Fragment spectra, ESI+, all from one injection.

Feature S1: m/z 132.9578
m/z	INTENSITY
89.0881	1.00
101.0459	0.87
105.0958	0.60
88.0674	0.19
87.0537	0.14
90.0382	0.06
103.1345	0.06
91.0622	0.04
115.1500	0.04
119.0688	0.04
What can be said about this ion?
Reads as inorganic or metal-containing ion. This scan alone may not settle the call. Retention 607 s.

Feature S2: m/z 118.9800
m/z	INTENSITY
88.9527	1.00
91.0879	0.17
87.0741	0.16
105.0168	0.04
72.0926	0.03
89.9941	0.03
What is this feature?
Reads as inorganic or metal-containing ion. This scan alone may not settle the call. Retention 608 s.

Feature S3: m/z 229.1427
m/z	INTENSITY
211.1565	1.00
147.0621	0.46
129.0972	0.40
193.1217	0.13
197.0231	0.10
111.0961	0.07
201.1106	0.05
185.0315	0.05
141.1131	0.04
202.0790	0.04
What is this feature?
The ion is C12H21O4+. This scan alone may not settle the call. Some main peaks are unassigned, so the spectrum may be mixed. Retention 608 s.

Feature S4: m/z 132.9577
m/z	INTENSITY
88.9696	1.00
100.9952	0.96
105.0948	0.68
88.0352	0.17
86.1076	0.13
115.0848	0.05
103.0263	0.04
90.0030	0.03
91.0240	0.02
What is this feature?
Reads as inorganic or metal-containing ion. This scan alone may not settle the call. Retention 608 s.

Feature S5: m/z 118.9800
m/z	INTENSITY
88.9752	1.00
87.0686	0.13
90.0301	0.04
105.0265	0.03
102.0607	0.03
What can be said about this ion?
Reads as inorganic or metal-containing ion. This scan alone may not settle the call. Retention 609 s.

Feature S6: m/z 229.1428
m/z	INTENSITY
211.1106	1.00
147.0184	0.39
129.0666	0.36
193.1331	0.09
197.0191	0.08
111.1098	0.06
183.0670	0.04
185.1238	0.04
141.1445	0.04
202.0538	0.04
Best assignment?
Ion formula probably C12H21O4+. This scan alone may not settle the call. Some main peaks are unassigned, so the spectrum may be mixed. Retention 609 s.

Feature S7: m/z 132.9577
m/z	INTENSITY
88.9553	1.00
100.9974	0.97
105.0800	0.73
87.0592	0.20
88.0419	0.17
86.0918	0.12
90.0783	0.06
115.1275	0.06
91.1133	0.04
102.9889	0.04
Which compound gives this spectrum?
Reads as inorganic or metal-containing ion. This scan alone may not settle the call. Retention 609 s.

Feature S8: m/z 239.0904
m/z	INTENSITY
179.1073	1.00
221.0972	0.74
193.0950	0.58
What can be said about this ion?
Ion formula probably C12H15O5+. This scan alone may not settle the call. Some main peaks are unassigned, so the spectrum may be mixed. Retention 610 s.

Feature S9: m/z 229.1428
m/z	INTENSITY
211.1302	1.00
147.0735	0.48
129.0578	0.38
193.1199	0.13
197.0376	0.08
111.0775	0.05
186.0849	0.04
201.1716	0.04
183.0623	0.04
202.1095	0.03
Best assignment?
Ion formula probably C12H21O4+. Retention 610 s.

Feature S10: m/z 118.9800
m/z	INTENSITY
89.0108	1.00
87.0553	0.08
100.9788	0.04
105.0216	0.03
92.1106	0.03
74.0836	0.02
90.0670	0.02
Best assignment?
Reads as inorganic or metal-containing ion. This scan alone may not settle the call. Retention 610 s.

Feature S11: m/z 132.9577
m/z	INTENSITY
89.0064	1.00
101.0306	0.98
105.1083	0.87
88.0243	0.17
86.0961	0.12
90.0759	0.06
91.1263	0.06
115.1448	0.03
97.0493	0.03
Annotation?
Reads as inorganic or metal-containing ion. This scan alone may not settle the call. Retention 610 s.

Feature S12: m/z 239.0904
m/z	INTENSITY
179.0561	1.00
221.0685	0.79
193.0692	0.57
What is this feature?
Ion formula probably C12H15O5+. This scan alone may not settle the call. Some main peaks are unassigned, so the spectrum may be mixed. Retention 611 s.

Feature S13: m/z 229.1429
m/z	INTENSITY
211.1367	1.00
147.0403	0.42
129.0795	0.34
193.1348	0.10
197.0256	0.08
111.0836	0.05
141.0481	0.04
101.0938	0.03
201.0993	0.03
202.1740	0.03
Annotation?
Ion formula probably C12H21O4+. This scan alone may not settle the call. Some main peaks are unassigned, so the spectrum may be mixed. Retention 611 s.

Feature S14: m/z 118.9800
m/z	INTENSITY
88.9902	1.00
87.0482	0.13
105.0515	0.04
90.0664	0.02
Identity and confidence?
Reads as inorganic or metal-containing ion. This scan alone may not settle the call. Retention 611 s.

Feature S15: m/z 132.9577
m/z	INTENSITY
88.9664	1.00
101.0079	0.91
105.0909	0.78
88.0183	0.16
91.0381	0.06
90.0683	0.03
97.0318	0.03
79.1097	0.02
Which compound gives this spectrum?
Reads as inorganic or metal-containing ion. This scan alone may not settle the call. Retention 611 s.

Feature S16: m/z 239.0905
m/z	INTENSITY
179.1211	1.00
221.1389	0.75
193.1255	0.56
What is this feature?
Ion formula probably C12H15O5+. This scan alone may not settle the call. Some main peaks are unassigned, so the spectrum may be mixed. Retention 612 s.

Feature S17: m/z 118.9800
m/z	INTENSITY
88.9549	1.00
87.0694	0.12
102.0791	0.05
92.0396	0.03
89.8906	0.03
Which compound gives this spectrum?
Reads as inorganic or metal-containing ion. This scan alone may not settle the call. Retention 612 s.

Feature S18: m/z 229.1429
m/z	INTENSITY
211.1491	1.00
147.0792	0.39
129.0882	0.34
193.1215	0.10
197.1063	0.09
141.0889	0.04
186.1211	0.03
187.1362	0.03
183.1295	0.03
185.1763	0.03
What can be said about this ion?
Ion formula probably C12H21O4+. This scan alone may not settle the call. Some main peaks are unassigned, so the spectrum may be mixed. Retention 612 s.

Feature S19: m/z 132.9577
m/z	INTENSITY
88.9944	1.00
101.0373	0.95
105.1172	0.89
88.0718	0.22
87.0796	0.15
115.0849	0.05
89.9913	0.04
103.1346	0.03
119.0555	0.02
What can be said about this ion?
Reads as inorganic or metal-containing ion. This scan alone may not settle the call. Retention 612 s.

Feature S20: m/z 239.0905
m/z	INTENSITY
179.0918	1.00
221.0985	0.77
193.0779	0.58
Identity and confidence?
Ion formula probably C12H15O5+. This scan alone may not settle the call. Some main peaks are unassigned, so the spectrum may be mixed. Retention 613 s.

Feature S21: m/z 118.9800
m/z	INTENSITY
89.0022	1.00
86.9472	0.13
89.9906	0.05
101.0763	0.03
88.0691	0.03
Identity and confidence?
Reads as inorganic or metal-containing ion. This scan alone may not settle the call. Retention 613 s.

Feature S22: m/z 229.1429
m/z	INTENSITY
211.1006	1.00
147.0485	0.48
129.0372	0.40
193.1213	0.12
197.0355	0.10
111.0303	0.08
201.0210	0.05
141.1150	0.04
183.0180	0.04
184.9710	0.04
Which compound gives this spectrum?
Ion formula probably C12H21O4+. This scan alone may not settle the call. Some main peaks are unassigned, so the spectrum may be mixed. Retention 613 s.

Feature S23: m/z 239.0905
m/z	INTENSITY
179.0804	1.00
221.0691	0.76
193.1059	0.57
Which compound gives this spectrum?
Ion formula probably C12H15O5+. This scan alone may not settle the call. Some main peaks are unassigned, so the spectrum may be mixed. Retention 614 s.

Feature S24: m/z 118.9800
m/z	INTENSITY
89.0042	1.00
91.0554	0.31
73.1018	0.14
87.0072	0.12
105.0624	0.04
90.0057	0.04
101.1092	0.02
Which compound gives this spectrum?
Reads as inorganic or metal-containing ion. This scan alone may not settle the call. Retention 614 s.

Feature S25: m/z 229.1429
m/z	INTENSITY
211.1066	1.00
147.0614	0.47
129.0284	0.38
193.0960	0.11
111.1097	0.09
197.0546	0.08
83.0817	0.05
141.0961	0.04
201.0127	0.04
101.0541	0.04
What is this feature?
The ion is C12H21O4+. This scan alone may not settle the call. Some main peaks are unassigned, so the spectrum may be mixed. Retention 614 s.

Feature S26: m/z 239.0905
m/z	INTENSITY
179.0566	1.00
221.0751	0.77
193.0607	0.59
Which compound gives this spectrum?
Ion formula probably C12H15O5+. This scan alone may not settle the call. Some main peaks are unassigned, so the spectrum may be mixed. Retention 615 s.

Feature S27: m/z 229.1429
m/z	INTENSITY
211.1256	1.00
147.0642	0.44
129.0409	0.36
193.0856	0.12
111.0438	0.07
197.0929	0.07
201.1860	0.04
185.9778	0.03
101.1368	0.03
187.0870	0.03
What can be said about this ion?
Ion formula probably C12H21O4+. This scan alone may not settle the call. Some main peaks are unassigned, so the spectrum may be mixed. Retention 615 s.

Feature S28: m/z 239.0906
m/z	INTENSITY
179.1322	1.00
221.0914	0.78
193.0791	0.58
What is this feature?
Ion formula probably C12H15O5+. This scan alone may not settle the call. Some main peaks are unassigned, so the spectrum may be mixed. Retention 615 s.

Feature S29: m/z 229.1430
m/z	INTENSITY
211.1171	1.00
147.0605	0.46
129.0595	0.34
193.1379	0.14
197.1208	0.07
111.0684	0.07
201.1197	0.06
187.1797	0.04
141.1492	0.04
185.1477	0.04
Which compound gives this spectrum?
The ion is C12H21O4+. This scan alone may not settle the call. Some main peaks are unassigned, so the spectrum may be mixed. Retention 616 s.

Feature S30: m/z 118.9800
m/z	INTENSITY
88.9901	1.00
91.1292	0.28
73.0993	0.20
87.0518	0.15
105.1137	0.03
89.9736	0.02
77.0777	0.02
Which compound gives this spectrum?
Reads as inorganic or metal-containing ion. This scan alone may not settle the call. Retention 616 s.

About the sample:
MS platform: LTQ Orbitrap Velos (Thermo Scientific)
Study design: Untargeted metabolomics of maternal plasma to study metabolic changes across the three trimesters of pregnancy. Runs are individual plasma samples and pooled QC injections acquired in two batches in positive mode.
Sample metadata: run type: pooled QC
Dataset: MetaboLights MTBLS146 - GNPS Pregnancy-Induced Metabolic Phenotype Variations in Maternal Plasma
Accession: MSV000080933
